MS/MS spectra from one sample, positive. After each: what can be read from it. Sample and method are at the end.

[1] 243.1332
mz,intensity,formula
86.0962,999,C5H12N+
151.0723,975,
132.1016,781,C6H14NO2+
197.1280,668,C10H17N2O2+ (loss of CH2O2)
84.0442,662,C4H6NO+
181.0828,312,
163.0723,233,
243.1338,170,C11H19N2O4+ (precursor)
183.0649,156,C9H11O4+ (loss of C2H8N2)
165.0896,124,C10H13O2+ (loss of CH6N2O2)
182.0805,118,C9H12NO3+ (loss of C2H7NO)
207.1009,82,
129.0653,69,C5H9N2O2+
102.0911,66,C5H12NO+
189.0905,63,
215.0696,61,
141.0656,58,C6H9N2O2+
122.0598,48,C7H8NO+
187.0748,47,
147.0801,39,
183.0989,37,
113.0593,36,
215.1181,35,
198.1308,34,
69.0698,32,
187.1230,31,
225.1107,31,
81.0698,30,
Call: Ion C11H19N2O4+, likely [M+H]+ of C11H18N2O4; structure open. (p = 0.84). Eluted at 2.4 min.
Possible structures for C11H18N2O4 [M+H]+ (probability): Pyroglutamylleucine, CC(C)CC(NC(=O)C1CCC(=O)N1)C(=O)O, p=0.14 | PyroglutamylIsoleucine, CCC(C)C(NC(=O)C1CCC(=O)N1)C(=O)O, p=0.06 | not listed, p=0.80

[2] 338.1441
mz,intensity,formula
164.0927,999,C7H10N5+
338.1427,161,C14H20N5O5+ (precursor)
240.9663,101,
193.0969,94,C10H13N2O2+
175.0601,52,
97.0283,43,C5H5O2+
226.9503,43,
69.0335,35,
212.9706,33,
151.0389,32,
165.0979,30,
115.0387,27,
268.0264,27,
303.0877,22,
273.9828,22,
297.0286,21,
Call: Ion C14H20N5O5+, likely [M+H]+ of C14H19N5O5; structure open. (p = 0.80). Eluted at 2.7 min.

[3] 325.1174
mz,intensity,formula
205.0604,999,C10H9N2O3+
189.9946,433,
325.1189,243,C18H17N2O4+ (precursor)
206.0674,229,C10H10N2O3+•
239.0696,213,C15H11O3+ (loss of C3H6N2O)
62.0601,130,C2H8NO+
307.1060,117,C18H15N2O3+ (loss of H2O)
121.0393,65,C6H5N2O+
72.0808,47,C4H10N+
193.9891,42,
151.9792,41,
165.0538,40,
289.0318,39,
231.0213,36,
136.0754,35,
81.0698,34,
199.0863,33,
100.0754,32,
168.1020,32,
182.0808,31,
284.9955,29,
235.0047,29,
84.0442,28,
177.0546,25,
118.0858,25,
165.9948,25,
69.0697,24,
171.0910,23,
Call: Ion C18H17N2O4+, likely [M+H]+ of C18H16N2O4; structure open. (p = 0.77). Eluted at 2.7 min.

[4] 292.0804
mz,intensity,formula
219.0646,999,C12H11O4+ (loss of C2H3NO2)
292.0811,579,C14H14NO6+ (precursor)
257.0801,482,
247.0592,327,C13H11O5+ (loss of CH3NO)
191.0698,312,C11H11O3+
144.0441,297,C9H6NO+
203.0697,271,C12H11O3+ (loss of C2H3NO3)
130.0648,175,C9H8N+
275.0916,169,
274.0705,133,C14H12NO5+ (loss of H2O)
229.0854,131,
246.0754,97,C13H12NO4+ (loss of CH2O2)
146.0597,92,C9H8NO+
175.0747,83,C11H11O2+
231.0645,81,C13H11O4+ (loss of CH3NO2)
220.0683,68,
264.0863,63,C13H14NO5+ (loss of CO)
273.1210,62,
205.0854,58,C12H13O3+ (loss of C2HNO3)
69.0334,57,C4H5O+
201.0524,56,
145.0475,45,
245.0805,38,
201.0899,36,
94.0648,35,
273.0786,33,
239.0690,31,
248.0621,30,
Call: Ion C14H14NO6+, likely [M+H]+ of C14H13NO6; structure open. (p = 0.84). Eluted at 2.8 min.

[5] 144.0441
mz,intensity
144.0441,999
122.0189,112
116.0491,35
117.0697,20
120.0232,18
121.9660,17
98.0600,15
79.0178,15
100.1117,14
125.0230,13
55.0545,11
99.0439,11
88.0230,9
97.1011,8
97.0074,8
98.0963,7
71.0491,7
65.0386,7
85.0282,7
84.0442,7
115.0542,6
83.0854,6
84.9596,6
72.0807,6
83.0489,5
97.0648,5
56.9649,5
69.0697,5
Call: Ion formula probably C9H6NO+. The call may need more than this one scan. Eluted at 2.8 min.

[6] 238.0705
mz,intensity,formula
150.0546,999,C8H8NO2+ (loss of C3H4O3)
198.1120,497,
146.0596,490,C9H8NO+ (loss of C2H4O4)
132.0441,490,C8H6NO+
220.0598,240,C11H10NO4+ (loss of H2O)
174.0545,200,C10H8NO2+ (loss of CH2O2 + H2O)
163.0723,180,
173.0956,168,
201.0904,135,
202.0494,124,C11H8NO3+ (loss of 2 H2O)
191.1060,106,
221.0806,100,
219.1001,86,
179.0696,74,C10H11O3+ (loss of CHNO2)
238.0673,60,
145.1008,58,
151.0387,52,C8H7O3+ (loss of C3H5NO2)
153.0905,49,
177.0893,47,
151.0577,45,
192.1025,42,
131.0853,40,
193.0496,39,
220.0977,39,
219.0670,38,
174.0995,37,
197.0803,36,
215.0384,36,
Call: Ion C11H12NO5+, likely [M+H]+ of C11H11NO5; structure open. (p = 0.72). Eluted at 3.0 min.

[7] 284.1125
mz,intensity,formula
121.0281,999,C7H5O2+
165.0541,185,C9H9O3+
130.0648,109,C9H8N+
122.0313,49,
267.1111,45,
177.0880,32,
238.1433,28,
266.1271,24,
221.0801,23,
164.0448,22,
Call: Ion C13H18NO6+, likely [M+H]+ of C13H17NO6; structure open. A better scan would help confirm this. (p = 0.83). Eluted at 3.3 min.
Possible structures for C13H17NO6 [M+H]+ (probability): 2-[(3,5-dimethoxybenzoyl)amino]-3-hydroxybutanoic acid, COc1cc(OC)cc(C(=O)NC(C(=O)O)C(C)O)c1 (in silico), p=0.05 | 2-[(3,4-dimethoxybenzoyl)amino]-3-hydroxybutanoic acid, COc1ccc(C(=O)NC(C(=O)O)C(C)O)cc1OC, p=0.05 | not listed, p=0.90

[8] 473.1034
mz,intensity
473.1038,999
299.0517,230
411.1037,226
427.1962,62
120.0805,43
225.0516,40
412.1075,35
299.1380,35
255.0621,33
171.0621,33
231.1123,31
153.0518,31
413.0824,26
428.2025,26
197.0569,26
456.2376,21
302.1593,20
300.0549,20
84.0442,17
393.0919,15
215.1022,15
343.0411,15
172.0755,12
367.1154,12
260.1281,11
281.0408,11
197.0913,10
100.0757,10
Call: Losses from the precursor: C2H4O2 to 413.0824. Fragments with one fitting formula: 120.0805 C8H10N+, 84.0442 C4H6NO+. Often a marker: 120.0805 (phenylalanine immonium); isomers are possible. Eluted at 3.4 min.

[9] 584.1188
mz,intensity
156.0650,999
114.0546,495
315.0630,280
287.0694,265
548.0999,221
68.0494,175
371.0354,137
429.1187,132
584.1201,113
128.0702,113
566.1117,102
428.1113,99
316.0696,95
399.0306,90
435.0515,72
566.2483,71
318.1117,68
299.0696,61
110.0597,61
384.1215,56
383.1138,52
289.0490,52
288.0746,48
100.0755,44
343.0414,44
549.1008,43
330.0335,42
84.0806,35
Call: Fragments with one fitting formula: 156.0650 C7H10NO3+, 128.0702 C6H10NO2+, 114.0546 C5H8NO2+, 110.0597 C6H8NO+, 68.0494 C4H6N+. Eluted at 3.4 min.

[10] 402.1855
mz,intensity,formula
357.1641,999,C16H25N2O7+ (loss of CH3NO)
257.1124,596,C11H17N2O5+
211.1071,501,C10H15N2O3+
212.0911,333,C10H14NO4+
194.0807,323,C10H12NO3+
227.1383,301,C11H19N2O3+
311.1591,296,C15H23N2O5+ (loss of C2H5NO3)
356.1802,279,C16H26N3O6+ (loss of CH2O2)
402.1854,151,C17H28N3O8+ (precursor)
230.1380,136,C11H20NO4+
181.1331,124,C10H17N2O+
358.1681,110,
184.0963,105,C9H14NO3+
263.1610,83,
356.1133,82,
127.0862,82,C6H11N2O+
128.0702,72,C6H10NO2+
265.1541,56,C14H21N2O3+
258.1158,50,
72.0806,41,C4H10N+
166.0858,36,
70.0650,36,
196.0963,32,
313.1742,29,
202.0859,28,
213.1232,28,
118.0859,28,
312.1626,27,
Call: Ion C17H28N3O8+, likely [M+H]+ of C17H27N3O8; structure open. (p = 0.85). Eluted at 3.5 min.

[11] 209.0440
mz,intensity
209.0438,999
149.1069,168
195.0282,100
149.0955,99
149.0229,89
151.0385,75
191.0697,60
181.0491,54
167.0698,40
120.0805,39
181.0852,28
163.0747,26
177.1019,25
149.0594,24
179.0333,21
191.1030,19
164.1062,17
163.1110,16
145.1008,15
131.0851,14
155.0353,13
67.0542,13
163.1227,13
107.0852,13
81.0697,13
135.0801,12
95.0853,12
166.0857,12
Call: Losses from the precursor: CO to 181.0491, CH2O to 179.0333, C2H4O2 to 149.0229. Fragments with one fitting formula: 67.0542 C5H7+. Eluted at 3.5 min.

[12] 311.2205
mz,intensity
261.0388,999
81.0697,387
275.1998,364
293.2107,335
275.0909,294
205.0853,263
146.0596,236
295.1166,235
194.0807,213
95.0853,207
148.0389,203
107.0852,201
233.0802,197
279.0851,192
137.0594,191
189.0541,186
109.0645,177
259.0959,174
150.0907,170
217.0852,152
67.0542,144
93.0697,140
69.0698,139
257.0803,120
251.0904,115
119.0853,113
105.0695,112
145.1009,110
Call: Composition C18H31O4+; not identified further. Some main peaks are unassigned, so the spectrum may be mixed. Eluted at 3.6 min.

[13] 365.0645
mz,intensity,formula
290.0565,999,C18H10O4+•
365.0643,256,C20H13O7+ (precursor)
186.0393,136,
126.0182,125,
291.0603,123,
140.0702,112,
261.0750,82,
347.0531,80,C20H11O6+ (loss of H2O)
347.1804,77,
219.0646,69,
329.0410,67,
320.1482,62,
303.0639,62,C19H11O4+ (loss of CH2O3)
346.1652,49,
161.1320,47,
159.1164,46,
105.0696,42,
300.1584,40,
81.0697,39,
319.0591,38,
329.2096,37,
131.0853,34,
305.0655,32,
109.1010,31,
177.1270,31,
187.1114,29,
318.1689,29,
346.2410,28,
Call: Ion C20H13O7+, likely [M+H]+ of C20H12O7; structure open. (p = 0.79). Eluted at 3.7 min.
Possible structures for C20H12O7 [M+H]+ (probability): asperlone A, O=C1C2=C3C(=CC(=O)c4c(O)cccc43)OC2(O)Cc2cc(O)cc(O)c21, p=0.05 | Gallein, O=C1OC2(c3ccccc31)c1ccc(O)c(O)c1Oc1c2ccc(O)c1O, p=0.05 | not listed, p=0.90

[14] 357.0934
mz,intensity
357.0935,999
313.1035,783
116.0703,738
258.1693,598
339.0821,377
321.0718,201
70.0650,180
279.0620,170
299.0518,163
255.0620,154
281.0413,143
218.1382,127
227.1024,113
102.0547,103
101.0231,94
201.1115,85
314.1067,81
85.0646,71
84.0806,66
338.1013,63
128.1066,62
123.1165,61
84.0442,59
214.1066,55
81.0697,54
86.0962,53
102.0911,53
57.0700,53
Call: Losses from the precursor: H2O to 339.0821, 2 H2O to 321.0718, CO2 to 313.1035. Fragments with one fitting formula: 128.1066 C7H14NO+, 123.1165 C9H15+, 116.0703 C5H10NO2+, 102.0911 C5H12NO+, 102.0547 C4H8NO2+, 101.0231 C4H5O3+, 86.0962 C5H12N+, 85.0646 C5H9O+, 84.0806 C5H10N+, 84.0442 C4H6NO+, 81.0697 C6H9+, 70.0650 C4H8N+, 57.0700 C4H9+. Often a marker: 70.0650 (proline immonium); isomers are possible. Eluted at 3.7 min.

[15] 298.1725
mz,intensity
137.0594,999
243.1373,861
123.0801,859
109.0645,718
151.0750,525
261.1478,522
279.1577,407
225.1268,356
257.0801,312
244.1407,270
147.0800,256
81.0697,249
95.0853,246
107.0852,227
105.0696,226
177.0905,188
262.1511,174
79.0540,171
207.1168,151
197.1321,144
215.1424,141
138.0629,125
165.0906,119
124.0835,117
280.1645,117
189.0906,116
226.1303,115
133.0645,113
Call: Fragments with one fitting formula: 95.0853 C7H11+, 81.0697 C6H9+, 79.0540 C6H7+. Eluted at 3.8 min.

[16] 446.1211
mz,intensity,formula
315.0642,999,C20H11O4+
114.0547,398,C5H8NO2+
287.0695,290,C19H11O3+
316.0674,134,
428.1122,116,C25H18NO6+ (loss of H2O)
120.0804,115,C8H10N+
68.0494,107,C4H6N+
366.1112,104,C24H16NO3+ (loss of CH4O4)
248.1275,92,
410.1007,80,C25H16NO5+ (loss of 2 H2O)
118.0859,72,
288.0731,36,
201.1270,35,
299.0694,33,
83.0852,31,
120.0442,30,
223.1072,26,
258.1499,26,
272.1639,26,
259.1692,24,
305.1718,21,
Call: Ion formula probably C25H20NO7+. Another ion of the same compound would help confirm this. (p = 0.66). Eluted at 3.9 min.

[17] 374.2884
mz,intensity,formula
62.0601,999,C2H8NO+
356.1115,777,
170.0595,686,
338.2679,661,C20H36NO3+ (loss of 2 H2O)
320.2574,550,C20H34NO2+ (loss of 3 H2O)
100.1118,444,C6H14N+
272.0911,392,
81.0696,374,C6H9+
275.1988,348,C18H27O2+ (loss of C2H13NO3)
243.1371,331,
328.0603,317,
95.0852,277,C7H11+
121.1008,274,
93.0696,255,C7H9+
357.1252,219,
107.0852,219,C8H11+
119.0852,216,C9H11+
147.1164,211,C11H15+
133.1008,188,C10H13+
282.0751,188,
135.1163,187,C10H15+
225.1269,182,
105.0695,177,C8H9+
109.1009,175,C8H13+
69.0698,170,C5H9+
161.1321,169,C12H17+
281.0796,165,
183.1163,164,C14H15+
Call: Ion formula probably C20H40NO5+. (p = 0.61). Eluted at 4.0 min.

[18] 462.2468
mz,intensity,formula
372.1219,999,
190.0858,866,C11H12NO2+
234.1119,797,C13H16NO3+
178.0858,703,C10H12NO2+
462.2488,684,C25H36NO7+ (precursor)
160.0753,603,C10H10NO+
208.0963,523,C11H14NO3+
390.1325,428,
346.1425,383,C22H20NO3+
444.2404,324,
425.2668,245,
233.1532,220,C15H21O2+
279.1584,203,C16H23O4+
261.1479,190,C16H21O3+
243.1373,183,C16H19O2+
173.0954,164,C12H13O+
137.0454,158,
188.0700,152,C11H10NO2+
344.1264,149,
172.0751,147,C11H10NO+
215.1424,138,C15H19O+
95.0853,136,C7H11+
443.2780,132,
407.2567,130,
170.0594,127,C11H8NO+
85.0645,121,C5H9O+
282.0750,118,
354.1688,118,
Call: Ion formula probably C25H36NO7+. (p = 0.57). Eluted at 4.0 min.

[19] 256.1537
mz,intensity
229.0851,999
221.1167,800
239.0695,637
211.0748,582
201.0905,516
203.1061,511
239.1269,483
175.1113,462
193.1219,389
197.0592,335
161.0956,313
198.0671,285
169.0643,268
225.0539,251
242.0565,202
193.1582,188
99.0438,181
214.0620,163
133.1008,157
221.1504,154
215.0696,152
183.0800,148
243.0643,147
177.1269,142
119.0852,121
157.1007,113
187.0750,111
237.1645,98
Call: Ion formula probably C13H22NO4+. Some main peaks are unassigned, so the spectrum may be mixed. Eluted at 4.1 min.

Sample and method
Organism or sample type: Alternaria
MS platform: Q Exactive
Method: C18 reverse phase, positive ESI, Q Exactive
Extract: ethyl acetate
Material: fungal culture extract
Time: 3 weeks
Dataset: Chemical and Genetic Fungal Diversity
